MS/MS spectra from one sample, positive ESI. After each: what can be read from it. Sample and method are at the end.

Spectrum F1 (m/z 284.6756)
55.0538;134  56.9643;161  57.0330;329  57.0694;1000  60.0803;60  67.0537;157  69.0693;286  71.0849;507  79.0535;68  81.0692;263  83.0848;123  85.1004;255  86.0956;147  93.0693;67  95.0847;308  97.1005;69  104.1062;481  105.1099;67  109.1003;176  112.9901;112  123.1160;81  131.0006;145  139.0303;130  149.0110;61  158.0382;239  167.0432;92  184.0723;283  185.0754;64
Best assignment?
Small ions: 71.0849 C5H11+, 57.0694 C4H9+, 57.0330 C3H5O+. It comes off at 795 s.

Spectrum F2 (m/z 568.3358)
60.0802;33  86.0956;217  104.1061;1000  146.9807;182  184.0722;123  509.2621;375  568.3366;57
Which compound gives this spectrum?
Fragment formulas: 509.2621 C25H43NaO7P+, 104.1061 C5H14NO+. Tentatively the lipid LPC 20:3 (C28H52NO7P, [M+Na]+). It comes off at 796 s.

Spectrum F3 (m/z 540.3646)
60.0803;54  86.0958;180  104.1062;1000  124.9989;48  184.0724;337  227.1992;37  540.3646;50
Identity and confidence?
Assigned ions: 184.0724 C5H15NO4P+, 104.1062 C5H14NO+, 86.0958 C5H12N+. Ion C26H55NO8P+, likely [M+H]+ of C26H54NO8P; structure open. Likely class: Glycerophospholipids. It comes off at 796 s.

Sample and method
Species: Homo sapiens
Instrument: Orbitrap Fusion Lumos
Sample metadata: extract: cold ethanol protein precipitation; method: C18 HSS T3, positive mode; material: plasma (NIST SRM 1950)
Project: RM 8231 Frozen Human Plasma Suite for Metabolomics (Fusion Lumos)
